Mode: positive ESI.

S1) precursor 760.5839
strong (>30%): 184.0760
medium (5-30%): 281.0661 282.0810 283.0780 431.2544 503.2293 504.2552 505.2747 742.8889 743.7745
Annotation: Probably PC 34:1, C42H82NO8P, as [M+H]+. RT = 83.9 min.
Annotated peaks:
- m/z 184.0760 C12H10NO+
- m/z 431.2544 C22H40O6P+

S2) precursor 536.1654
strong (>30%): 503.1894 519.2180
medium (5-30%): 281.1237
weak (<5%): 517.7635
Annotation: Likely siloxane background ion. A better scan would help confirm this. RT = 83.3 min

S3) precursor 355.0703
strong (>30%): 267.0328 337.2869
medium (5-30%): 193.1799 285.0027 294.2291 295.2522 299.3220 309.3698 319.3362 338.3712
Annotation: Likely siloxane background ion. A better scan would help confirm this. RT = 83.7 min

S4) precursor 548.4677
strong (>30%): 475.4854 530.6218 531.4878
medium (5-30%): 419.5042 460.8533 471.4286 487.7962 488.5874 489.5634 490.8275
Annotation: Tentative composition C34H62NO4+. A better scan would help confirm this. Much of the strong signal is not assigned to this ion. RT = 82.8 min

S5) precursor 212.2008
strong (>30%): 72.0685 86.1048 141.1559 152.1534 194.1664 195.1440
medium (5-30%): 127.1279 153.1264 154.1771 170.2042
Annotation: Tentative composition C13H26NO+. Much of the strong signal is not assigned to this ion. RT = 83.7 min

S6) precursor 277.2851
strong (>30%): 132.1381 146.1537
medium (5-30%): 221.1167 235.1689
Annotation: Small ions: 146.1537 C8H20NO+, 132.1381 C7H18NO+. RT = 82.9 min

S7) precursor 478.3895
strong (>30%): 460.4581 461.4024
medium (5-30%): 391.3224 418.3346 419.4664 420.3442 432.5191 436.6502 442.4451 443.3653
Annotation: Tentative composition C29H52NO4+. Much of the strong signal is not assigned to this ion. RT = 82.7 min

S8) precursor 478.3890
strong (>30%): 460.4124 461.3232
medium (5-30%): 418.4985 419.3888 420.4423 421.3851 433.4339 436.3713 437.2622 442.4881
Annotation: Tentative composition C29H52NO4+. A better scan would help confirm this. Much of the strong signal is not assigned to this ion. RT = 83.8 min

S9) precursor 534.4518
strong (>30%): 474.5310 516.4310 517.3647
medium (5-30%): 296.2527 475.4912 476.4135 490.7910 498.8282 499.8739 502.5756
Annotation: Tentative composition C33H60NO4+. A better scan would help confirm this. RT = 83.5 min

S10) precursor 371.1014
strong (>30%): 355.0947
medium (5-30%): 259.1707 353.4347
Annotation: Likely siloxane background ion. A better scan would help confirm this. RT = 83.9 min

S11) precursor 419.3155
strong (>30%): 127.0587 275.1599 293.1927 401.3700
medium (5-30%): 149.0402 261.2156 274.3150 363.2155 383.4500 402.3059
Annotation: Tentative composition C26H43O4+. Much of the strong signal is not assigned to this ion. RT = 83.1 min

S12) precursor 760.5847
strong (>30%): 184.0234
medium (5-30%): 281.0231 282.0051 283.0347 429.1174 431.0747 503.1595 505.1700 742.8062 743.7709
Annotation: Ion formula C42H83NO8P+; adduct and structure open. RT = 82.8 min

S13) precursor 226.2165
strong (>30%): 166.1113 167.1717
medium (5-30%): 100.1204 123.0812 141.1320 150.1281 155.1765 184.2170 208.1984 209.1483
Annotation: Tentative composition C14H28NO+. A better scan would help confirm this. Much of the strong signal is not assigned to this ion. RT = 84.0 min

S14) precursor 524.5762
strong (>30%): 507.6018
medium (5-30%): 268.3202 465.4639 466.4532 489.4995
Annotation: Tentative composition C35H74NO+. RT = 83.3 min

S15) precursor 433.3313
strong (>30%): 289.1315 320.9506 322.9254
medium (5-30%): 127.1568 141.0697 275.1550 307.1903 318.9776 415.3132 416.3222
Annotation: Tentative composition C27H45O4+. This spectrum alone may not be enough to confirm it. Much of the strong signal is not assigned to this ion. RT = 83.6 min

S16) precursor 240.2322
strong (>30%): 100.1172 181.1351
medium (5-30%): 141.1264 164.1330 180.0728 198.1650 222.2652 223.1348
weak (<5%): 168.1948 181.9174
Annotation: Tentative composition C15H30NO+. Much of the strong signal is not assigned to this ion. RT = 83.2 min

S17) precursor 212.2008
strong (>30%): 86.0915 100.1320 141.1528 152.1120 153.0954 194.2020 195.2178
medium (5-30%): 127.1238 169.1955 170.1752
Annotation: Tentative composition C13H26NO+. Much of the strong signal is not assigned to this ion. RT = 82.6 min

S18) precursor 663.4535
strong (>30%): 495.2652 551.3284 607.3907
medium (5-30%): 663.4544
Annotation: [M+H]+ of C42H63O4P; probably Tris(2,4-di-tert-butylphenyl)phosphate, CC(C)(C)c1ccc(OP(=O)(Oc2ccc(C(C)(C)C)cc2C(C)(C)C)Oc2ccc(C(C)(C)C)cc2C(C)(C)C)c(C(C)(C)C)c1 or a near isomer. RT = 83.4 min.
Annotated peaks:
- m/z 495.2652 C30H40O4P+
- m/z 551.3284 C34H48O4P+
- m/z 607.3907 C38H56O4P+ (C4H8 lost)
- m/z 663.4544 precursor
Candidates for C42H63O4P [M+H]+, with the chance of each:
- Tris(2,4-di-tert-butylphenyl)phosphate, CC(C)(C)c1ccc(OP(=O)(Oc2ccc(C(C)(C)C)cc2C(C)(C)C)Oc2ccc(C(C)(C)C)cc2C(C)(C)C)c(C(C)(C)C)c1 0.49
- tris(3,5-ditert-butylphenyl) phosphate, CC(C)(C)c1cc(OP(=O)(Oc2cc(C(C)(C)C)cc(C(C)(C)C)c2)Oc2cc(C(C)(C)C)cc(C(C)(C)C)c2)cc(C(C)(C)C)c1 0.04
- other 0.47

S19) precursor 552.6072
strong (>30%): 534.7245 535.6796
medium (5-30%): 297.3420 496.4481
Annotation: Tentative composition C37H78NO+. RT = 83.3 min

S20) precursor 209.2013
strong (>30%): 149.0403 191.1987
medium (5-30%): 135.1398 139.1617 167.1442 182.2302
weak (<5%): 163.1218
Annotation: Tentative composition C13H25N2+. A better scan would help confirm this. Much of the strong signal is not assigned to this ion. RT = 82.9 min

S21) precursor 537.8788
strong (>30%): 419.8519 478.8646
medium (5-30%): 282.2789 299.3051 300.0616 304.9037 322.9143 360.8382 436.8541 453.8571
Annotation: Likely inorganic or metal-containing ion. RT = 83.2 min

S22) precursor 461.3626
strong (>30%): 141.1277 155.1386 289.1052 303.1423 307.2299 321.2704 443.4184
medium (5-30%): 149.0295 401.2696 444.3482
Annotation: Tentative composition C29H49O4+. A better scan would help confirm this. Much of the strong signal is not assigned to this ion. RT = 82.8 min

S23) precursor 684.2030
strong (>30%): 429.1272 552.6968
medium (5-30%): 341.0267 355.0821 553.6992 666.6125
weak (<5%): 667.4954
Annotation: Likely siloxane background ion. A better scan would help confirm this. RT = 82.9 min

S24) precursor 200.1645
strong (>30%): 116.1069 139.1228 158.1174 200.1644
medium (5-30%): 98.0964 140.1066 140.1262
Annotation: Ion C11H22NO2+, likely [M+H]+ of C11H21NO2; structure open. RT = 83.1 min.
Annotated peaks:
- m/z 98.0964 C6H12N+
- m/z 116.1069 C6H14NO+ (C5H8O lost)
- m/z 140.1066 C8H14NO+ (C3H8O lost)
- m/z 158.1174 C8H16NO2+ (C3H6 lost)
- m/z 200.1644 precursor

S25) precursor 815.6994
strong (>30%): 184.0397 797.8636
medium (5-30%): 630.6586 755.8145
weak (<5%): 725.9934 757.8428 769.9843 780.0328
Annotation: Tentative composition C47H96N2O6P+. RT = 83.6 min

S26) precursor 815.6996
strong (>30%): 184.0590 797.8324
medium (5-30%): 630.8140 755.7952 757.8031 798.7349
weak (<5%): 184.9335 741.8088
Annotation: Tentative composition C47H96N2O6P+. RT = 82.5 min

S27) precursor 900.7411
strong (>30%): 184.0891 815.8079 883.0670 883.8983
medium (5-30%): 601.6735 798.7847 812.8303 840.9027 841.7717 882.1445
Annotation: Tentative composition C52H103NO8P+. RT = 83.4 min

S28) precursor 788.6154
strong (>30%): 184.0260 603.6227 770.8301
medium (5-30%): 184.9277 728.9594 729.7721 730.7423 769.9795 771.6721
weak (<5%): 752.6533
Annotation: Tentative composition C44H87NO8P+. A better scan would help confirm this. RT = 83.2 min

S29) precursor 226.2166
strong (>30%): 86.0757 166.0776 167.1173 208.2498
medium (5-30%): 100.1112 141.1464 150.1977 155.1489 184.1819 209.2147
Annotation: Tentative composition C14H28NO+. A better scan would help confirm this. Much of the strong signal is not assigned to this ion. RT = 82.9 min

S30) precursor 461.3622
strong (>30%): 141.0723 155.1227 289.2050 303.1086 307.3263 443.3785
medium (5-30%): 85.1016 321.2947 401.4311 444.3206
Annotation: Tentative composition C29H49O4+. A better scan would help confirm this. Much of the strong signal is not assigned to this ion. RT = 83.9 min

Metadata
Organism: Homo sapiens
MS platform: LTQ Orbitrap Velos
Run details: time: 36 h; treatment: icMERS-CoV infection; method: lipidomics LC-MS/MS, HSST3 column, positive mode; material: primary lung fibroblasts
Study: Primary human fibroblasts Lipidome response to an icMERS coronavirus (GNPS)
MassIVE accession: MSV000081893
